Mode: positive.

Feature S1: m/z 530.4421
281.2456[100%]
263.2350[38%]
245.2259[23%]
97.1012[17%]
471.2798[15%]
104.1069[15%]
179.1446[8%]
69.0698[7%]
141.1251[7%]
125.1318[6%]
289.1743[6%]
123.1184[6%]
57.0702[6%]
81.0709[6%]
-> Ion formula probably C30H60NO6+. Estimated probability 0.58.
Ranked candidates for C30H56O6 [M+NH4]+: 9,10-di(hexanoyloxy)octadecanoic acid, CCCCCCCCC(OC(=O)CCCCC)C(CCCCCCCC(=O)O)OC(=O)CCCCC (0.14); other (0.86)
Peaks: m/z 281.2456 C18H33O2+; m/z 263.2350 C18H31O+; m/z 245.2259 C18H29+; m/z 125.1318 C9H17+; m/z 97.1012 C7H13+; m/z 81.0709 C6H9+; m/z 69.0698 C5H9+; m/z 57.0702 C4H9+

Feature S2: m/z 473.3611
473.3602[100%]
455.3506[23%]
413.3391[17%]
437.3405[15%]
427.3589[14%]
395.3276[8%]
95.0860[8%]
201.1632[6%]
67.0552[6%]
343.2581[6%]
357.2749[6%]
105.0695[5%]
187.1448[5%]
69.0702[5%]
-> Ion C30H49O4+, likely [M+H]+ of C30H48O4; structure open. Estimated probability 0.82.
Ranked candidates for C30H48O4 [M+H]+: CC1C(O)CC2(C)CCC3(C)C(=CCC4C(C)(CC(=O)O)C(C(C)(C)C=O)CCC43C)C2C1C (0.06); C=C(C)C1CCC2(C)CCC3(C)C(CCC4C(C)(CC(=O)O)C(C(C)(C)C(=O)O)CCC43C)C12 (0.04); other (0.90)
Peaks: m/z 473.3602 C30H49O4+ (precursor); m/z 455.3506 C30H47O3+ (loss of H2O); m/z 437.3405 C30H45O2+ (loss of 2 H2O); m/z 427.3589 C29H47O2+ (loss of CH2O2); m/z 413.3391 C28H45O2+ (loss of C2H4O2); m/z 395.3276 C28H43O+ (loss of C2H6O3); m/z 201.1632 C15H21+; m/z 105.0695 C8H9+; m/z 95.0860 C7H11+; m/z 69.0702 C5H9+; m/z 67.0552 C5H7+

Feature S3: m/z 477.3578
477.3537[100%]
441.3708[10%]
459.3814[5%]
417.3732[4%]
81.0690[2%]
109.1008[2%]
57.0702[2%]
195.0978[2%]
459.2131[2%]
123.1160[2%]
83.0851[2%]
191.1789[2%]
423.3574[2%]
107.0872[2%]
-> By mass alone: 109.1008 C8H13+, 83.0851 C6H11+, 57.0702 C4H9+. No confident formula. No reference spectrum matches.

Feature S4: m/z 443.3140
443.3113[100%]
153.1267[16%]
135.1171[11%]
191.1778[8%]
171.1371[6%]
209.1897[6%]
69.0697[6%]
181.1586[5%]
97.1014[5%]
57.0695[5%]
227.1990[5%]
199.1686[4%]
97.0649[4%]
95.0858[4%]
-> Tentative formulas, best first: C28H43O4+ 0.83. Assuming C28H43O4+: main product ions: 227.1990 C14H27O2+, 209.1897 C14H25O+, 199.1686 C12H23O2+, 191.1778 C14H23+, 181.1586 C12H21O+, 171.1371 C10H19O2+, 153.1267 C10H17O+, 135.1171 C10H15+, 97.1014 C7H13+, 97.0649 C6H9O+, 95.0858 C7H11+, 69.0697 C5H9+, 57.0695 C4H9+. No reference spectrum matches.

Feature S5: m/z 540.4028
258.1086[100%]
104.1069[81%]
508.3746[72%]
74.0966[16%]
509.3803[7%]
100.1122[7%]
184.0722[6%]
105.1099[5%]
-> Losses from the precursor: CH4O to 508.3746. By mass alone: 104.1069 C5H14NO+, 100.1122 C6H14N+, 74.0966 C4H12N+. Tentative formulas, best first: C29H54N3O6+ 0.12. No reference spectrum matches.

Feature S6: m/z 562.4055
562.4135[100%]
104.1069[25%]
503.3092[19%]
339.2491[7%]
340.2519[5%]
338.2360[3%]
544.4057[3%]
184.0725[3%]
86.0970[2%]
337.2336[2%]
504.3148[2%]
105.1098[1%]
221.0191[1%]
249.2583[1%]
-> By mass alone: 104.1069 C5H14NO+, 86.0970 C5H12N+. No confident formula. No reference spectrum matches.

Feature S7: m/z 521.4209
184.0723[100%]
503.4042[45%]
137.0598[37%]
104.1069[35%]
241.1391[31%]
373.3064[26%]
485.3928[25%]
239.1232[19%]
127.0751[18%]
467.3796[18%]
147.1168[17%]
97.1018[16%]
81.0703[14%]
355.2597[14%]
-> By mass alone: 147.1168 C11H15+, 104.1069 C5H14NO+, 97.1018 C7H13+, 81.0703 C6H9+. No confident formula. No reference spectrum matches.

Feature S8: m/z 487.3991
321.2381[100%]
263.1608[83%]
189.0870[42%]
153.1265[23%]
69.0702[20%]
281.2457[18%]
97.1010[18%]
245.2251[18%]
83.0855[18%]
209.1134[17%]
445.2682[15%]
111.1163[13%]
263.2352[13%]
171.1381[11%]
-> By mass alone: 111.1163 C8H15+, 97.1010 C7H13+, 83.0855 C6H11+, 69.0702 C5H9+. No confident formula. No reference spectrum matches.

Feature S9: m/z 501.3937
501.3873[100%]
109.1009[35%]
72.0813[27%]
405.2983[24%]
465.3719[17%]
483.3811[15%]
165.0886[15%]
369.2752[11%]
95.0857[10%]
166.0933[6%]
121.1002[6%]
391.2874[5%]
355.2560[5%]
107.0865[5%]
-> Losses from the precursor: H2O to 483.3811, 2 H2O to 465.3719. By mass alone: 109.1009 C8H13+, 107.0865 C8H11+, 95.0857 C7H11+, 72.0813 C4H10N+. No confident formula. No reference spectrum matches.

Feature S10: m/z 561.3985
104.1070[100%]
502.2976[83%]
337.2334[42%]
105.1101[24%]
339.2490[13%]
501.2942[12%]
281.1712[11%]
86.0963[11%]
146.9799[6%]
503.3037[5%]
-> By mass alone: 104.1070 C5H14NO+, 86.0963 C5H12N+. No confident formula. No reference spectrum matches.

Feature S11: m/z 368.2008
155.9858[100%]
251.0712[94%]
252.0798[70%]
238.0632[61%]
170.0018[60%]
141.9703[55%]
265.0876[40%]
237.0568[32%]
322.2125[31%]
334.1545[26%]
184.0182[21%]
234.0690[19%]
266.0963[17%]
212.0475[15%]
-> Tentative formulas, best first: C18H30N3O3S+ 0.09. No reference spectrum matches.

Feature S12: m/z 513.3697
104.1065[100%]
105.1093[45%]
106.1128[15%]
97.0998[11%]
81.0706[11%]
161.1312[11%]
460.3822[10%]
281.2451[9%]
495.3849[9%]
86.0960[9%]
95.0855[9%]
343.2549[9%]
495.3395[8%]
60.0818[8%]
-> By mass alone: 104.1065 C5H14NO+, 97.0998 C7H13+, 95.0855 C7H11+, 86.0960 C5H12N+, 81.0706 C6H9+, 60.0818 C3H10N+. No confident formula. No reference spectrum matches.

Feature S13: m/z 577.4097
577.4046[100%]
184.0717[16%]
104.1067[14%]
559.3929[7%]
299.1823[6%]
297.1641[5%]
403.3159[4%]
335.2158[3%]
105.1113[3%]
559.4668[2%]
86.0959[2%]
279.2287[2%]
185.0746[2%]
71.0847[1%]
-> Tentatively the lipid LPC 22:2 (C30H58NO7P, [M+H]+). What was isolated is the M+1 isotope of that ion. Estimated probability 0.70.

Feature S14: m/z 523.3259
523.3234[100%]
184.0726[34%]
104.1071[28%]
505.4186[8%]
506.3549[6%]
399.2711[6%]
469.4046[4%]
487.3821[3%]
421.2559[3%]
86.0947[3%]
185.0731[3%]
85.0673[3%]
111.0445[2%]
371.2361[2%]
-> By mass alone: 111.0445 C6H7O2+, 104.1071 C5H14NO+. No confident formula. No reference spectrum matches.

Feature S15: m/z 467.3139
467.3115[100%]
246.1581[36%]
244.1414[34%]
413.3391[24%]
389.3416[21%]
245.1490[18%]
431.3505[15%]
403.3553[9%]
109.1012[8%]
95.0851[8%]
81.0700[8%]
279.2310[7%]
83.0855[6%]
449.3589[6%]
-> By mass alone: 109.1012 C8H13+, 95.0851 C7H11+, 83.0855 C6H11+, 81.0700 C6H9+. No confident formula. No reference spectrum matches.

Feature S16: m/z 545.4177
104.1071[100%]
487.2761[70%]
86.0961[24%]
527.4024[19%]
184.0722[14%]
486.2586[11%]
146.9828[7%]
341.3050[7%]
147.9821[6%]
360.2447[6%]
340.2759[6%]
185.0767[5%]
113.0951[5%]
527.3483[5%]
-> By mass alone: 104.1071 C5H14NO+, 86.0961 C5H12N+. No confident formula. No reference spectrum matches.

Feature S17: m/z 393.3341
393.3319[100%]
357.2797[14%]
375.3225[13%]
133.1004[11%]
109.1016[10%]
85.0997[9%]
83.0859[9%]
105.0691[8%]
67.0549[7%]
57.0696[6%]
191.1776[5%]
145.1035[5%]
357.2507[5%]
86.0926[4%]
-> Losses from the precursor: H2O to 375.3225. By mass alone: 133.1004 C10H13+, 109.1016 C8H13+, 85.0997 C6H13+, 83.0859 C6H11+, 67.0549 C5H7+, 57.0696 C4H9+. No confident formula. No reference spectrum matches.

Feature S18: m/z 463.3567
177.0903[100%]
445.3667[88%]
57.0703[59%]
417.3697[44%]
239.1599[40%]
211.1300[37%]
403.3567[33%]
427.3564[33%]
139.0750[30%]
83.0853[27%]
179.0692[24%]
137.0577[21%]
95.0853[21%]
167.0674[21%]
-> By mass alone: 95.0853 C7H11+, 83.0853 C6H11+, 57.0703 C4H9+. No confident formula. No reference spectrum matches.

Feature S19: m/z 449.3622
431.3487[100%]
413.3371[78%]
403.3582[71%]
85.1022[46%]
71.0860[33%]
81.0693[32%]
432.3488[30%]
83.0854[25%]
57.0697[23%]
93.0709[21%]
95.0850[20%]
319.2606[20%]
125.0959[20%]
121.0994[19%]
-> Losses from the precursor: H2O to 431.3487, CH2O2 to 403.3582. By mass alone: 95.0850 C7H11+, 93.0709 C7H9+, 85.1022 C6H13+, 83.0854 C6H11+, 81.0693 C6H9+, 71.0860 C5H11+, 57.0697 C4H9+. No confident formula. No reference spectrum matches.

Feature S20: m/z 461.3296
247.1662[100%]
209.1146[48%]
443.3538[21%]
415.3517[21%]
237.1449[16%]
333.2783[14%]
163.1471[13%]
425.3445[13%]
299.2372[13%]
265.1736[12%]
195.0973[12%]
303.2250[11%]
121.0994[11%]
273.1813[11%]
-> No confident formula. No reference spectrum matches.

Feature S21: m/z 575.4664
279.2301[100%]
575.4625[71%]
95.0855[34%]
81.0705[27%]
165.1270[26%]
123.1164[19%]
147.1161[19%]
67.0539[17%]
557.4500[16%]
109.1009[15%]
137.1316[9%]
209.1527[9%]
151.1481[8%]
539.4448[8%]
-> Ion formula probably C36H63O5+. Estimated probability 0.65.
Peaks: m/z 575.4625 C36H63O5+ (precursor); m/z 539.4448 C36H59O3+ (loss of 2 H2O); m/z 279.2301 C18H31O2+; m/z 209.1527 C13H21O2+; m/z 165.1270 C11H17O+; m/z 151.1481 C11H19+; m/z 147.1161 C11H15+; m/z 137.1316 C10H17+; m/z 123.1164 C9H15+; m/z 109.1009 C8H13+; m/z 95.0855 C7H11+; m/z 81.0705 C6H9+; m/z 67.0539 C5H7+

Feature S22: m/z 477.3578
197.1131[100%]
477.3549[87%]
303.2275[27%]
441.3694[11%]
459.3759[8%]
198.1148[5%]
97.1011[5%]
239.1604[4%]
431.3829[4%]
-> Ion formula probably C29H49O5+. Some main peaks are unassigned, so the spectrum may be mixed.

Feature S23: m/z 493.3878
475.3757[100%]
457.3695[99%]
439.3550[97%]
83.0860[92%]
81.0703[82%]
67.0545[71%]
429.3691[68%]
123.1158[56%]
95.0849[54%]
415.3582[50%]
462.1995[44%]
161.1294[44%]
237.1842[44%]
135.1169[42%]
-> Losses from the precursor: H2O to 475.3757, 3 H2O to 439.3550, CH2O2 + H2O to 429.3691. Tentative formulas, best first: C30H53O5+ 0.89. Assuming C30H53O5+: main product ions: 475.3757 C30H51O4+, 457.3695 C30H49O3+, 439.3550 C30H47O2+, 429.3691 C29H49O2+, 415.3582 C28H47O2+, 237.1842 C15H25O2+, 135.1169 C10H15+, 123.1158 C9H15+, 95.0849 C7H11+, 83.0860 C6H11+, 81.0703 C6H9+, 67.0545 C5H7+. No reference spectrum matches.

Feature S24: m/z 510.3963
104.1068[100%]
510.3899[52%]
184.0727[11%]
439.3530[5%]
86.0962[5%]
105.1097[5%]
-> Ion C26H57NO6P+, likely [M+H]+ of C26H56NO6P; structure open. Estimated probability 0.93.
Peaks: m/z 510.3899 C26H57NO6P+ (precursor); m/z 439.3530 C23H52O5P+ (loss of C3H5NO); m/z 184.0727 C5H15NO4P+; m/z 104.1068 C5H14NO+; m/z 86.0962 C5H12N+

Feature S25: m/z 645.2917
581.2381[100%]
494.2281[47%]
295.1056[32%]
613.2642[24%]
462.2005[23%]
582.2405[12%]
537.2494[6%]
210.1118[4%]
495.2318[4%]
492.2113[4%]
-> Ion formula probably C35H41N4O8+. Estimated probability 0.62.
Peaks: m/z 613.2642 C34H37N4O7+ (loss of CH4O); m/z 581.2381 C33H33N4O6+ (loss of C2H8O2); m/z 492.2113 C27H30N3O6+ (loss of C8H11NO2); m/z 462.2005 C26H28N3O5+ (loss of C9H13NO3); m/z 295.1056 C17H15N2O3+; m/z 210.1118 C11H16NO3+

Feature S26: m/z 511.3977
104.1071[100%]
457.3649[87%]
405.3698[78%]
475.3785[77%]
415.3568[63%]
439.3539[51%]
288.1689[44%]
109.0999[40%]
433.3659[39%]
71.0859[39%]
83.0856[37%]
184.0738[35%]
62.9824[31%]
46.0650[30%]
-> Losses from the precursor: 2 H2O to 475.3785, 3 H2O to 457.3649. By mass alone: 104.1071 C5H14NO+, 83.0856 C6H11+, 71.0859 C5H11+, 46.0650 C2H8N+. No confident formula. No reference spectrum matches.

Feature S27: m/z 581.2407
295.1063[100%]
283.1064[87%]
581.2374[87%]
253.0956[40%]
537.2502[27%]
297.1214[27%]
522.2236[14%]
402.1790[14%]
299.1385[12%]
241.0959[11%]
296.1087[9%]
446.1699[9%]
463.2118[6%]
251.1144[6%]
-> Ion C33H33N4O6+, likely [M+H]+ of C33H32N4O6; structure open. Estimated probability 0.73.
Ranked candidates for C33H32N4O6 [M+H]+: C#CC1=C(C)C(=O)NC1=Cc1[nH]c(C=C2N=C(C=C3NC(=O)C(C=C)=C3C)C(C)=C2CCC(=O)O)c(CCC(=O)O)c1C (in silico) (0.07); C=CC1=C(C)C(=Cc2[nH]c(C=C3NC(=O)C(C=CC(=O)O)=C3C)c(C)c2C=C)N=C1C=C1NC(=O)C(CCC(=O)O)=C1C (in silico) (0.03); other (0.90)
Peaks: m/z 581.2374 C33H33N4O6+ (precursor); m/z 537.2502 C32H33N4O4+ (loss of CO2); m/z 446.1699 C25H24N3O5+ (loss of C8H9NO); m/z 402.1790 C24H24N3O3+ (loss of C9H9NO3); m/z 299.1385 C17H19N2O3+; m/z 297.1214 C17H17N2O3+; m/z 295.1063 C17H15N2O3+; m/z 283.1064 C16H15N2O3+; m/z 253.0956 C15H13N2O2+; m/z 251.1144 C11H15N4O3+; m/z 241.0959 C14H13N2O2+

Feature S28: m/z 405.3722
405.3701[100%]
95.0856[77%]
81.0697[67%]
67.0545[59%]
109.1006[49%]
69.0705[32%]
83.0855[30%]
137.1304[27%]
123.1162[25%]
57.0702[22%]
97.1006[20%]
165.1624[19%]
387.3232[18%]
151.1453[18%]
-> Ion C27H49O2+, likely [M+H]+ of C27H48O2; structure open. Estimated probability 0.86.
Peaks: m/z 405.3701 C27H49O2+ (precursor); m/z 165.1624 C12H21+; m/z 123.1162 C9H15+; m/z 109.1006 C8H13+; m/z 97.1006 C7H13+; m/z 95.0856 C7H11+; m/z 83.0855 C6H11+; m/z 81.0697 C6H9+; m/z 69.0705 C5H9+; m/z 67.0545 C5H7+; m/z 57.0702 C4H9+

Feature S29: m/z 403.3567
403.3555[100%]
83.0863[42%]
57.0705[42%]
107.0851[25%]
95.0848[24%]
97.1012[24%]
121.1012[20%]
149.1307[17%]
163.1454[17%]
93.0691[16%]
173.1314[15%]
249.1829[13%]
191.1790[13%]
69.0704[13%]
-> Ion formula probably C27H47O2+. Estimated probability 0.77.
Ranked candidates for C27H46O2 [M+H]+: CC(CCC(C)(C)O)C1CCC2C3CC=C4CC(C)(O)CCC4(C)C3CCC12C (0.14); 25-Hydroxycholesterol, CC(CCCC(C)(C)O)C1CCC2C3CC=C4CC(O)CCC4(C)C3CCC12C (0.09); CC(C)CCCC(C)C1CCC2C3CC4OC45CC(O)CCC5(C)C3CCC12C (0.07); other (0.70)
Peaks: m/z 403.3555 C27H47O2+ (precursor); m/z 249.1829 C16H25O2+ (loss of C11H22); m/z 191.1790 C14H23+; m/z 173.1314 C13H17+; m/z 121.1012 C9H13+; m/z 107.0851 C8H11+; m/z 97.1012 C7H13+; m/z 95.0848 C7H11+; m/z 93.0691 C7H9+; m/z 83.0863 C6H11+; m/z 69.0704 C5H9+; m/z 57.0705 C4H9+

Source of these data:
Source: Homo sapiens
Mass spectrometer: 6545 Q-TOF LC/MS
Data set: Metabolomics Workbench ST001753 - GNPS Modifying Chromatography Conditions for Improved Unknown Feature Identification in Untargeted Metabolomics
Tags: GNPS
MassIVE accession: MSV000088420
